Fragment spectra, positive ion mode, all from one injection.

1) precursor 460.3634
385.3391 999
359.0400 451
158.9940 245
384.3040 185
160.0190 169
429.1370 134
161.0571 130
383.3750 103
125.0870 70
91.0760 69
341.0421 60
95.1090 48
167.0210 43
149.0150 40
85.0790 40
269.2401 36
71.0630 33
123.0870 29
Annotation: Ion formula C25H50NO6+; adduct and structure open. A better scan would help confirm this. RT = 1222 s

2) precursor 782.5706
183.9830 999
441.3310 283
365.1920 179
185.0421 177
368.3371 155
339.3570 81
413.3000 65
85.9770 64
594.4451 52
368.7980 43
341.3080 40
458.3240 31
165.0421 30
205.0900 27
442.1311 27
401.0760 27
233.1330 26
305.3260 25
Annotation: Ion formula probably C44H81NO8P+. Much of the strong signal is not assigned to this ion. RT = 1222 s

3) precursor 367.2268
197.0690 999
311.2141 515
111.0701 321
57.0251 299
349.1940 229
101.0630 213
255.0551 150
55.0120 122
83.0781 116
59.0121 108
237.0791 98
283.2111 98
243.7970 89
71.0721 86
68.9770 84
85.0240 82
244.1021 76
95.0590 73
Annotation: Ion formula C24H31O3+; adduct and structure open. A better scan would help confirm this. Much of the strong signal is not assigned to this ion. RT = 1222 s

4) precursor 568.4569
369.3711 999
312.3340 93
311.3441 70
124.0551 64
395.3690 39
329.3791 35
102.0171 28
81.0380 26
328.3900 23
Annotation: Ion formula probably C33H62NO6+. A better scan would help confirm this. RT = 1223 s.
Annotated peaks: 369.3711: C24H49O2+

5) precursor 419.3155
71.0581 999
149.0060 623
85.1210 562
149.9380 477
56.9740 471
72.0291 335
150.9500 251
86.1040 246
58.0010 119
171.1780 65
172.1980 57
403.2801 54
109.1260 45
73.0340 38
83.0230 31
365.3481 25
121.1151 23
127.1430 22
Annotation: Ion formula C26H43O4+; adduct and structure open. A better scan would help confirm this. Much of the strong signal is not assigned to this ion. RT = 1223 s

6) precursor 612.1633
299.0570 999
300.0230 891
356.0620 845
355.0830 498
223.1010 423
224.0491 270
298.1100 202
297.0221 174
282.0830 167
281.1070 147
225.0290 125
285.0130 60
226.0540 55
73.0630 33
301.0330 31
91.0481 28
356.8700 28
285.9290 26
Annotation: Likely siloxane background ion. A better scan would help confirm this. RT = 1223 s

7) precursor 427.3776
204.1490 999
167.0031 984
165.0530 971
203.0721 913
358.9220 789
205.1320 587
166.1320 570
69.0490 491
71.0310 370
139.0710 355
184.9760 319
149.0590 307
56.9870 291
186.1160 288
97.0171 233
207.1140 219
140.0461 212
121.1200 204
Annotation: Ion formula C26H51O4+; adduct and structure open. A better scan would help confirm this. Much of the strong signal is not assigned to this ion. RT = 1223 s

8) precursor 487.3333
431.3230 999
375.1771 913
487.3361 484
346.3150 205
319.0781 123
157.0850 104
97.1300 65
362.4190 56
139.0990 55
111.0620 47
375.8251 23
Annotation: Ion formula probably C30H48O3P+. A better scan would help confirm this. Much of the strong signal is not assigned to this ion. RT = 1223 s

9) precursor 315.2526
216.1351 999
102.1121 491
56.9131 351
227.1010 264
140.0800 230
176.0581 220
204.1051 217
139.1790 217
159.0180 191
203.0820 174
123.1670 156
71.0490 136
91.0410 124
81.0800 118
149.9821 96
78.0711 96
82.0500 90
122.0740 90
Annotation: Ion formula probably C18H35O4+. Much of the strong signal is not assigned to this ion. RT = 1224 s

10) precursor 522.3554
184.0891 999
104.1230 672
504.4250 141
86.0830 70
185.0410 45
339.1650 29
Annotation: Ion formula C26H53NO7P+; adduct and structure open. A better scan would help confirm this. RT = 1224 s

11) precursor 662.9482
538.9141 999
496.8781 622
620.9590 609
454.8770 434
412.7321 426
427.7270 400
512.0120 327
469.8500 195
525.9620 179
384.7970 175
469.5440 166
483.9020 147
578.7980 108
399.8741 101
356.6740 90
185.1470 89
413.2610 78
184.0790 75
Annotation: Likely inorganic or metal-containing ion. RT = 1224 s

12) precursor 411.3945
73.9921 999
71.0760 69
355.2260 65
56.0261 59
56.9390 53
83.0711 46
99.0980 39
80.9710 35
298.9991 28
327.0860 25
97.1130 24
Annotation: Ion formula probably C25H51N2O2+. A better scan would help confirm this. Much of the strong signal is not assigned to this ion. RT = 1224 s

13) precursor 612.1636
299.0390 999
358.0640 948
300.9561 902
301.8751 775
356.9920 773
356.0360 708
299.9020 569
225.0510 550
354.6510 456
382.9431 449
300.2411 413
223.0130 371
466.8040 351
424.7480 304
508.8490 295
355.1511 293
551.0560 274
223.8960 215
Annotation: Likely siloxane background ion. A better scan would help confirm this. RT = 1225 s

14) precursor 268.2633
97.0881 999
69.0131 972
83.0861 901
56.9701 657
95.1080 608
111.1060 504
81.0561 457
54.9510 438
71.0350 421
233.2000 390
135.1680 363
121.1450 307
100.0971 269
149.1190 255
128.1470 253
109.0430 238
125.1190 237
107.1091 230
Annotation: Ion formula probably C17H34NO+. Much of the strong signal is not assigned to this ion. RT = 1225 s

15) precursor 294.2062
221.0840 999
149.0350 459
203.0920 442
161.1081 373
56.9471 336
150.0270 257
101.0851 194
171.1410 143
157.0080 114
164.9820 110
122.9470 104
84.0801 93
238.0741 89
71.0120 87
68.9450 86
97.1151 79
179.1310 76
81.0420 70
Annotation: Ion formula probably C17H28NO3+. Much of the strong signal is not assigned to this ion. RT = 1225 s

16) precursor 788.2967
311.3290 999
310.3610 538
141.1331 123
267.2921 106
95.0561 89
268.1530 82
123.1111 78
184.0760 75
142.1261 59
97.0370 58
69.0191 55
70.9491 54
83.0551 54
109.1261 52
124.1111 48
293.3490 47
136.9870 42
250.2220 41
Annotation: Ion formula probably C35H50NO19+. RT = 1225 s.
Annotated peaks: 124.1111: C8H14N+; 184.0760: C12H10NO+; 268.1530: C14H22NO4+; 311.3290: C21H43O+

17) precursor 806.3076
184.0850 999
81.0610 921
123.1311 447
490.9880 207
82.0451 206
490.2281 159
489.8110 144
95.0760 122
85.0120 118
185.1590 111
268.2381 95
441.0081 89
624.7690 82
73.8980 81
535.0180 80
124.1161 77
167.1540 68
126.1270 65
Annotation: Unknown. RT = 1225 s

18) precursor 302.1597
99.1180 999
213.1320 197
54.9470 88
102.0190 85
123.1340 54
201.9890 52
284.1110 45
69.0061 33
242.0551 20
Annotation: Ion formula probably C14H24NO6+. A better scan would help confirm this. RT = 1226 s

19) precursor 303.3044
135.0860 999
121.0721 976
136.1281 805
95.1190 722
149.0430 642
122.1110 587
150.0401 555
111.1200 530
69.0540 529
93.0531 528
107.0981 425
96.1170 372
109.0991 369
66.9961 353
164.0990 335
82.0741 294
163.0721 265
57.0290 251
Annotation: Ion formula C22H39+; adduct and structure open. A better scan would help confirm this. Much of the strong signal is not assigned to this ion. RT = 1226 s

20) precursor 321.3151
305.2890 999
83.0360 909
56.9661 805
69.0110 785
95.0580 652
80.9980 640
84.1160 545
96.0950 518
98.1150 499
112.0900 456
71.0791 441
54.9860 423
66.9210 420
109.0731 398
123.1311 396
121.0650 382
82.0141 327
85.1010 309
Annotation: Ion formula C22H41O+; adduct and structure open. A better scan would help confirm this. Much of the strong signal is not assigned to this ion. RT = 1226 s

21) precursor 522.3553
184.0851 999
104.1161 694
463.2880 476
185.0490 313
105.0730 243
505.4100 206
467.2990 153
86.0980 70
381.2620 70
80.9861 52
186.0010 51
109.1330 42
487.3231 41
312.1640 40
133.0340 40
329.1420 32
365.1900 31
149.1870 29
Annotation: Ion formula probably C26H53NO7P+. Much of the strong signal is not assigned to this ion. RT = 1226 s

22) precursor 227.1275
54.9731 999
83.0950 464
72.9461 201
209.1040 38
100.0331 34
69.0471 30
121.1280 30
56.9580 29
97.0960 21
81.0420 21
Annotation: Ion formula C12H19O4+; adduct and structure open. A better scan would help confirm this. Much of the strong signal is not assigned to this ion. RT = 1226 s

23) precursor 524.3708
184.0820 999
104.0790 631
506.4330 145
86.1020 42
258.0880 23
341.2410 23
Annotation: Ion formula probably C26H55NO7P+. A better scan would help confirm this. RT = 1228 s

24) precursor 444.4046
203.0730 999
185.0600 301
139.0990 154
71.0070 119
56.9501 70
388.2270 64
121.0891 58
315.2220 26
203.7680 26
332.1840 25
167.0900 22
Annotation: Ion formula probably C26H54NO4+. A better scan would help confirm this. RT = 1228 s

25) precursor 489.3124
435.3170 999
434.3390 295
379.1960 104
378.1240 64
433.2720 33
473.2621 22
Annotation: Ion formula C29H46O4P+; adduct and structure open. A better scan would help confirm this. Much of the strong signal is not assigned to this ion. RT = 1228 s

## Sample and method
Sample origin: Homo sapiens
MS platform: Orbitrap Eclipse
Preparation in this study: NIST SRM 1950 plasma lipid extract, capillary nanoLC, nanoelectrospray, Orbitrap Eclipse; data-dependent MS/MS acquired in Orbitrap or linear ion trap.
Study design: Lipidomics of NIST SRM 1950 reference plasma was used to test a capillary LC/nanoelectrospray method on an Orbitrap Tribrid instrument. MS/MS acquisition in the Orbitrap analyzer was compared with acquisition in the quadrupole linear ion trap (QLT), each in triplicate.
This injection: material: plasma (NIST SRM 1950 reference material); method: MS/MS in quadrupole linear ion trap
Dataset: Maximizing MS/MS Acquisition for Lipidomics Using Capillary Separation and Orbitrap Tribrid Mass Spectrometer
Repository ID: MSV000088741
